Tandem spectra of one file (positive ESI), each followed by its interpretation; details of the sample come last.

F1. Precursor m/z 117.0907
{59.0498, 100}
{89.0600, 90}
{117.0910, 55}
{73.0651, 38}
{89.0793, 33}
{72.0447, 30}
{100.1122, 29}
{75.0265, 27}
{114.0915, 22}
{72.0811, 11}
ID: Ion formula probably C6H13O2+. Retention time: 8.3 min.
Peak formulas, by exact mass: 59.0498 = C3H7O+; 73.0651 = C4H9O+; 89.0600 = C4H9O2+; 117.0910 = precursor

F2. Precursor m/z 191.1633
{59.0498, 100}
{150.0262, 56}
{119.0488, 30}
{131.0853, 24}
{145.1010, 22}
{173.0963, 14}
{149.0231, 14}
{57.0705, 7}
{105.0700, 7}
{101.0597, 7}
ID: Ion formula probably C10H23O3+. Much of the strong signal is not assigned to this ion. Retention time: 8.3 min.

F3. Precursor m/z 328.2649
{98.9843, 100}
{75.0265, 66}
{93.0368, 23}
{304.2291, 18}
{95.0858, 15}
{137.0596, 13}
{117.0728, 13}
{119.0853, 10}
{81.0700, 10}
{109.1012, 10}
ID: Fragments with one fitting formula: 119.0853 C9H11+, 109.1012 C8H13+, 95.0858 C7H11+, 81.0700 C6H9+. Formula: undetermined. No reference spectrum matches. Retention time: 8.3 min.

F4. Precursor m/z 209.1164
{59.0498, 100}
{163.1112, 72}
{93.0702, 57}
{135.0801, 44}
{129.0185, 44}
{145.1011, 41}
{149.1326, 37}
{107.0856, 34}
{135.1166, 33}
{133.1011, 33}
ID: Likely formula C12H16O3 ([M+H]+, ion C12H17O3+). Retention time: 8.3 min.
Peak formulas, by exact mass: 59.0498 = C3H7O+; 93.0702 = C7H9+; 107.0856 = C8H11+; 133.1011 = C10H13+; 135.0801 = C9H11O+; 135.1166 = C10H15+; 145.1011 = C11H13+; 163.1112 = C11H15O+

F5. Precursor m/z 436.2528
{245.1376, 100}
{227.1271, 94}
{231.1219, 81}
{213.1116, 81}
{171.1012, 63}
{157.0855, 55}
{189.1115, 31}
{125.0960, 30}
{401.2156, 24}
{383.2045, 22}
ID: Ion formula probably C20H38NO9+. Retention time: 8.3 min.
Peak formulas, by exact mass: 125.0960 = C8H13O+; 157.0855 = C8H13O3+; 171.1012 = C9H15O3+; 189.1115 = C9H17O4+; 213.1116 = C11H17O4+; 227.1271 = C12H19O4+; 231.1219 = C11H19O5+; 245.1376 = C12H21O5+; 383.2045 = C20H31O7+; 401.2156 = C20H33O8+

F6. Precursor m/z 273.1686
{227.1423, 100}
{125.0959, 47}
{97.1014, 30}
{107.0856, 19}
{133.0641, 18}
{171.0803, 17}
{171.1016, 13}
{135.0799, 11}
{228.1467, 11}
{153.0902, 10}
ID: Ion formula probably C14H25O5+. Retention time: 8.3 min.
Peak formulas, by exact mass: 97.1014 = C7H13+; 107.0856 = C8H11+; 125.0959 = C8H13O+; 133.0641 = C9H9O+; 135.0799 = C9H11O+; 153.0902 = C9H13O2+; 171.0803 = C12H11O+; 171.1016 = C9H15O3+

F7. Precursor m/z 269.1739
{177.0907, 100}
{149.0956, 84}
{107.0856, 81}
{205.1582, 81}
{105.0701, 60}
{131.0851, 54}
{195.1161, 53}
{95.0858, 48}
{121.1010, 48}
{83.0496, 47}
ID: Likely formula C15H24O4 ([M+H]+, ion C15H25O4+). Retention time: 8.3 min.
Peak formulas, by exact mass: 83.0496 = C5H7O+; 95.0858 = C7H11+; 105.0701 = C8H9+; 107.0856 = C8H11+; 121.1010 = C9H13+; 131.0851 = C10H11+; 149.0956 = C10H13O+; 205.1582 = C14H21O+

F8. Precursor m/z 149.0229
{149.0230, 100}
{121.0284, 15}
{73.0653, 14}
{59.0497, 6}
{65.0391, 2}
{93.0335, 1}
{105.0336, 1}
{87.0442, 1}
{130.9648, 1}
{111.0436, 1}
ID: Ion formula C8H5O3+; adduct and structure open. Retention time: 8.4 min.

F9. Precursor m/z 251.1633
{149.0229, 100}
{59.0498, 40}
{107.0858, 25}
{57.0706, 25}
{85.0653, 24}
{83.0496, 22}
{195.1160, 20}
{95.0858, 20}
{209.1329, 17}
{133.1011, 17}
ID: Likely formula C15H22O3 ([M+H]+, ion C15H23O3+). Retention time: 8.4 min.
Peak formulas, by exact mass: 57.0706 = C4H9+; 59.0498 = C3H7O+; 83.0496 = C5H7O+; 85.0653 = C5H9O+; 95.0858 = C7H11+; 107.0858 = C8H11+; 133.1011 = C10H13+

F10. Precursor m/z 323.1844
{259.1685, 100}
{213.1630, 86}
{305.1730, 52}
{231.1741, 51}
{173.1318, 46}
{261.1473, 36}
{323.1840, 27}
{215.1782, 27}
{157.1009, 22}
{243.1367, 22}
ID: Likely formula C18H26O5 ([M+H]+, ion C18H27O5+). Retention time: 8.4 min.
Peak formulas, by exact mass: 157.1009 = C12H13+; 173.1318 = C13H17+; 213.1630 = C16H21+; 231.1741 = C16H23O+; 243.1367 = C16H19O2+; 259.1685 = C17H23O2+; 261.1473 = C16H21O3+; 323.1840 = precursor

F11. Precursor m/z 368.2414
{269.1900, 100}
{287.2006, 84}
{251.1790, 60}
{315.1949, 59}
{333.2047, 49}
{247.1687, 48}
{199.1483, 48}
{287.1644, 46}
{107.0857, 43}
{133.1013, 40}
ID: Likely formula C20H30O5 ([M+NH4]+, ion C20H34NO5+). Retention time: 8.4 min.
Peak formulas, by exact mass: 107.0857 = C8H11+; 133.1013 = C10H13+; 199.1483 = C15H19+; 247.1687 = C16H23O2+; 251.1790 = C19H23+; 269.1900 = C19H25O+; 287.1644 = C18H23O3+; 287.2006 = C19H27O2+; 315.1949 = C20H27O3+; 333.2047 = C20H29O4+

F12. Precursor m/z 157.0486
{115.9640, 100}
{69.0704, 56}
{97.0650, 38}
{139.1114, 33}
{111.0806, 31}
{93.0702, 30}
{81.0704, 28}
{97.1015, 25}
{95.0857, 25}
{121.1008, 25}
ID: Ion formula probably C7H9O4+. This scan alone may not settle the call. Much of the strong signal is not assigned to this ion. Retention time: 8.4 min.

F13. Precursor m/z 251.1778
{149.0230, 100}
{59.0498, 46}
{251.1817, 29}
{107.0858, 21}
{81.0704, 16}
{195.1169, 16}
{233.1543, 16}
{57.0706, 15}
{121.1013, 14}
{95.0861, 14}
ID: Ion formula probably C19H23+. Another ion of the same compound would help confirm this. Much of the strong signal is not assigned to this ion. Retention time: 8.4 min.

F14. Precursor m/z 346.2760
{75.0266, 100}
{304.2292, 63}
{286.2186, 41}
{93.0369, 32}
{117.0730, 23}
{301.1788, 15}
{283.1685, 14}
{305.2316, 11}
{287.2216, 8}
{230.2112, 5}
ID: Ion formula probably C19H40NO2S+. This scan alone may not settle the call. Retention time: 8.4 min.
Peak formulas, by exact mass: 75.0266 = C3H7S+; 93.0369 = C3H9OS+; 117.0730 = C6H13S+; 230.2112 = C13H28NO2+; 286.2186 = C16H32NOS+; 304.2292 = C16H34NO2S+

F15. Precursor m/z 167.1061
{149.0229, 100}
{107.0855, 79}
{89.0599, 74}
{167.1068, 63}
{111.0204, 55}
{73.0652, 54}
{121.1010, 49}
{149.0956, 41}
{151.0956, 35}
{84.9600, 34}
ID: Ion formula C10H15O2+; adduct and structure open. Retention time: 8.4 min.
Peak formulas, by exact mass: 73.0652 = C4H9O+; 107.0855 = C8H11+; 121.1010 = C9H13+; 149.0956 = C10H13O+; 167.1068 = precursor

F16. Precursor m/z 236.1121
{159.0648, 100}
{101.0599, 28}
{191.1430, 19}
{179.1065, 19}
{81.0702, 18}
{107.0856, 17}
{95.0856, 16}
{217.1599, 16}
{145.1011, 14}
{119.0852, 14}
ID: Ion formula probably C9H18NO6+. Retention time: 8.5 min.
Ranked candidates for C9H14O6 [M+NH4]+: triacetin, CC(=O)OCC(COC(C)=O)OC(C)=O, p=26%; none of these, p=74%
Peak formulas, by exact mass: 81.0702 = C6H9+; 95.0856 = C7H11+; 101.0599 = C5H9O2+; 107.0856 = C8H11+; 159.0648 = C7H11O4+

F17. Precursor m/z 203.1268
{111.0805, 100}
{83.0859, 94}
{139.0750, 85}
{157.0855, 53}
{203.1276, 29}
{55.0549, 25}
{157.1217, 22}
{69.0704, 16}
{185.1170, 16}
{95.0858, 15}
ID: Tentatively 8-ethoxy-8-oxooctanoic acid, CCOC(=O)CCCCCCC(=O)O (C10H18O4, [M+H]+). Likely class: Fatty Acyls. Retention time: 8.5 min.
Ranked candidates for C10H18O4 [M+H]+: 8-ethoxy-8-oxooctanoic acid, CCOC(=O)CCCCCCC(=O)O, p=67%; Sebacic acid, O=C(O)CCCCCCCCC(=O)O, p=4%; none of these, p=29%
Peak formulas, by exact mass: 55.0549 = C4H7+; 69.0704 = C5H9+; 83.0859 = C6H11+; 95.0858 = C7H11+; 111.0805 = C7H11O+; 139.0750 = C8H11O2+; 157.0855 = C8H13O3+; 157.1217 = C9H17O2+; 185.1170 = C10H17O3+; 203.1276 = precursor

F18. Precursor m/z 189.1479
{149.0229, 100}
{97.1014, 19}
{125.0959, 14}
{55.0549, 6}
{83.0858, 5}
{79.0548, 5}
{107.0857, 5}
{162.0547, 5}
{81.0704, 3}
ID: Likely formula C10H20O3 ([M+H]+, ion C10H21O3+). Much of the strong signal is not assigned to this ion. Retention time: 8.5 min.

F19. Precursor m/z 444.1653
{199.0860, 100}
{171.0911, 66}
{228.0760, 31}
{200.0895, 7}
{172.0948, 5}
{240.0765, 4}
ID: Tentatively BRD-K35234321-001-01-9, CC1C(=O)N2c3ccccc3C3(O)CC4C(=O)NC(C)(c5nc6ccccc6c(=O)n54)N1C23 (C24H21N5O4, [M+H]+). Likely class: Diazanaphthalenes. Retention time: 8.5 min.
Ranked candidates for C24H21N5O4 [M+H]+: BRD-K35234321-001-01-9, CC1C(=O)N2c3ccccc3C3(O)CC4C(=O)NC(C)(c5nc6ccccc6c(=O)n54)N1C23, p=56%; CC1NC2N(C1=O)c1ccccc1C21CC2c3nc4ccccc4c(=O)n3C(O1)C(=O)N2C, p=4%; Fumiquinazoline, CC1NC2N(C1=O)c1ccccc1C21CC2C(=O)NC(C)(O1)c1nc3ccccc3c(=O)n12, p=3%; none of these, p=37%
Peak formulas, by exact mass: 171.0911 = C11H11N2+; 199.0860 = C12H11N2O+; 228.0760 = C12H10N3O2+; 240.0765 = C13H10N3O2+

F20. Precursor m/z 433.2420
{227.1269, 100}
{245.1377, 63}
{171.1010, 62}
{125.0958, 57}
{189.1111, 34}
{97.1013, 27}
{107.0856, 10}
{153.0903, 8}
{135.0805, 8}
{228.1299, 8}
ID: Ion formula probably C21H37O9+. Retention time: 8.5 min.
Peak formulas, by exact mass: 97.1013 = C7H13+; 107.0856 = C8H11+; 125.0958 = C8H13O+; 135.0805 = C9H11O+; 153.0903 = C9H13O2+; 171.1010 = C9H15O3+; 189.1111 = C9H17O4+; 227.1269 = C12H19O4+; 245.1377 = C12H21O5+

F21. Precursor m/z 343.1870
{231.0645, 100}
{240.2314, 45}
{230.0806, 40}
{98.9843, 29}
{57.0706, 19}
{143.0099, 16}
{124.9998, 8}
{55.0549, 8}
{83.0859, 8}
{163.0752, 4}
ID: Ion formula probably C14H32O7P+. Retention time: 8.5 min.

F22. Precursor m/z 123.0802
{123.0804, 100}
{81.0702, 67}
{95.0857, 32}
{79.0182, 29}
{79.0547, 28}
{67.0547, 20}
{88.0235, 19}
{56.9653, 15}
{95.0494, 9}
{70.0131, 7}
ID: Likely formula C8H10O ([M+H]+, ion C8H11O+). Retention time: 8.5 min.
Peak formulas, by exact mass: 67.0547 = C5H7+; 79.0182 = C5H3O+; 79.0547 = C6H7+; 81.0702 = C6H9+; 95.0494 = C6H7O+; 95.0857 = C7H11+; 123.0804 = precursor

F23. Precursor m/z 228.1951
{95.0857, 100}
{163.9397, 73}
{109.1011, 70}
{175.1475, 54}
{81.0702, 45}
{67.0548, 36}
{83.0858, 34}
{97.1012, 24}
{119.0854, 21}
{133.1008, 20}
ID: Likely formula C13H25NO2 ([M+H]+, ion C13H26NO2+). Retention time: 8.5 min.
Peak formulas, by exact mass: 67.0548 = C5H7+; 81.0702 = C6H9+; 83.0858 = C6H11+; 95.0857 = C7H11+; 97.1012 = C7H13+; 109.1011 = C8H13+; 119.0854 = C9H11+; 133.1008 = C10H13+; 175.1475 = C13H19+

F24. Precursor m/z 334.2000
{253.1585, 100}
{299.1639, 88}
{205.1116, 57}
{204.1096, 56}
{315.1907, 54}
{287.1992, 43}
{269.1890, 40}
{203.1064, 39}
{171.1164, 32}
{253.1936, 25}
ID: Likely formula C19H24O4 ([M+NH4]+, ion C19H28NO4+). Retention time: 8.5 min.
Ranked candidates for C19H24O4 [M+NH4]+: CC(=O)c1ccc2c(c1)C(O)CC1C(C)(C(=O)O)CCCC21C, p=13%; gibberellin A9, C=C1CC23CC1CCC2C12CCCC(C)(C(=O)O1)C2C3C(=O)O, p=5%; none of these, p=82%
Peak formulas, by exact mass: 171.1164 = C13H15+; 203.1064 = C13H15O2+; 253.1585 = C18H21O+; 299.1639 = C19H23O3+

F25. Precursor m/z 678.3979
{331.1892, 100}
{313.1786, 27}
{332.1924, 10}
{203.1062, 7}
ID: Tentatively 15-Hydroxy-7-oxodehydroabietic acid, CC(C)(O)c1ccc2c(c1)C(=O)CC1C(C)(C(=O)O)CCCC21C or a related isomer (C20H26O4, [2M+NH4]+). Another ion of the same compound would help confirm this. Retention time: 8.6 min.
Peak formulas, by exact mass: 203.1062 = C13H15O2+; 313.1786 = C20H25O3+; 331.1892 = C20H27O4+

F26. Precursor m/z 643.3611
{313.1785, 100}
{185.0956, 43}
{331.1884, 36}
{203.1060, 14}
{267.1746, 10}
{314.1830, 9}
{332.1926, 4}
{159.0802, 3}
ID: Ion formula probably C40H51O7+. Another ion of the same compound would help confirm this. Retention time: 8.6 min.
Peak formulas, by exact mass: 185.0956 = C13H13O+; 203.1060 = C13H15O2+; 267.1746 = C19H23O+; 313.1785 = C20H25O3+

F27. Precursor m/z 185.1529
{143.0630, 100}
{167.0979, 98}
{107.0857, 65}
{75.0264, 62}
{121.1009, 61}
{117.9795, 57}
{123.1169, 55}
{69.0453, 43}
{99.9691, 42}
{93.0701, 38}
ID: Likely formula C11H20O2 ([M+H]+, ion C11H21O2+). Retention time: 8.6 min.

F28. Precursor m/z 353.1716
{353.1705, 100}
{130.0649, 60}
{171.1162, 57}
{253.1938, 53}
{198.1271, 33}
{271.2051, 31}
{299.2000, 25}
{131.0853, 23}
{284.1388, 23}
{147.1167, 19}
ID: Ion formula probably C20H26NaO4+. This scan alone may not settle the call. Retention time: 8.6 min.
Peak formulas, by exact mass: 131.0853 = C10H11+; 147.1167 = C11H15+; 171.1162 = C13H15+; 284.1388 = C16H21NaO3+•; 353.1705 = precursor

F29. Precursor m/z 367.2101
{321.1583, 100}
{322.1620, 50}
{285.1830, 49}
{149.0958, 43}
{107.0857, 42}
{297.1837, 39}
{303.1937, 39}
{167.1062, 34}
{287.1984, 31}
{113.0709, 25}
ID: Ion formula probably C20H31O6+. Retention time: 8.6 min.

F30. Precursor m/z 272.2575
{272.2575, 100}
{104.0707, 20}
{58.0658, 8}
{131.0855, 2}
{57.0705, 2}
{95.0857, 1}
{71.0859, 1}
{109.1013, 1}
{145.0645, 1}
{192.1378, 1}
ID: Likely 2-(Dodecyldimethylammonio)acetate, CCCCCCCCCCCC[N+](C)(C)CC(=O)[O-] or a close isomer (C16H33NO2, [M+H]+). Likely class: Carboxylic acids and derivatives. Retention time: 8.6 min.
Ranked candidates for C16H33NO2 [M+H]+: 2-(Dodecyldimethylammonio)acetate, CCCCCCCCCCCC[N+](C)(C)CC(=O)[O-], p=81%; none of these, p=19%
Peak formulas, by exact mass: 57.0705 = C4H9+; 58.0658 = C3H8N+; 71.0859 = C5H11+; 95.0857 = C7H11+; 104.0707 = C4H10NO2+; 109.1013 = C8H13+; 272.2575 = precursor

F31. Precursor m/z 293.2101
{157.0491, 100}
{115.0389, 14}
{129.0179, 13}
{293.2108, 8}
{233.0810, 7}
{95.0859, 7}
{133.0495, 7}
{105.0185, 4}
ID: Ion formula probably C18H29O3+. This scan alone may not settle the call. Much of the strong signal is not assigned to this ion. Retention time: 8.6 min.

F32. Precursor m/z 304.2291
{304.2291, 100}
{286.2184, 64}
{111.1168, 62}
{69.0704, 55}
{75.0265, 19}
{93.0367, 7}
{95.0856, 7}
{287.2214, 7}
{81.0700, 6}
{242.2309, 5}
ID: Precursor loses H2O to 286.2184. Tentative formulas, best first: C16H34NO2S+ 0.62. If right, neutral C16H33NO2S, [M+H]+. Under C16H34NO2S+: fragment formulas: 286.2184 C16H32NOS+, 111.1168 C8H15+, 95.0856 C7H11+, 93.0367 C3H9OS+, 81.0700 C6H9+, 75.0265 C3H7S+, 69.0704 C5H9+. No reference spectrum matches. Retention time: 8.6 min.

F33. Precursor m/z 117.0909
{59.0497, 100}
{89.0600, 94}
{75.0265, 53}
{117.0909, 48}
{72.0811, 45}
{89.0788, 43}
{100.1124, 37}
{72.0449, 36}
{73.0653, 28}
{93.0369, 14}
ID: Ion formula probably C6H13O2+. May be an in-source fragment. Retention time: 8.6 min.

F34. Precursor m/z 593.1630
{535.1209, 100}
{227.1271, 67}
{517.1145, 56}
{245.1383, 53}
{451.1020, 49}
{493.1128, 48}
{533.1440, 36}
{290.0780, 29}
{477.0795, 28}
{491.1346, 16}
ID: Likely formula C31H28O12 ([M+H]+, ion C31H29O12+). Likely class: Naphthopyrans. Retention time: 8.6 min.
Ranked candidates for C31H28O12 [M+H]+: aurasperone C, COc1cc(OC)c2c(O)c3c(c(-c4c(O)cc5cc6c(c(O)c5c4OC)C(=O)CC(C)(O)O6)c2c1)OC(C)(O)CC3=O, p=39%; CCOCOc1cc2c(c(OC)c1C=C1CCc3cc4cc(C(=O)OC)oc(=O)c4c(OC)c3O1)C(=O)C=C(OC)C2=O, p=7%; none of these, p=54%
Peak formulas, by exact mass: 227.1271 = C12H19O4+; 290.0780 = C15H14O6+•; 451.1020 = C24H19O9+; 477.0795 = C25H17O10+; 491.1346 = C27H23O9+; 493.1128 = C26H21O10+; 517.1145 = C28H21O10+; 533.1440 = C29H25O10+; 535.1209 = C28H23O11+

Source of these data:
The study covers: Bacteria, Fungi
Instrument: Q Exactive Plus
Sample: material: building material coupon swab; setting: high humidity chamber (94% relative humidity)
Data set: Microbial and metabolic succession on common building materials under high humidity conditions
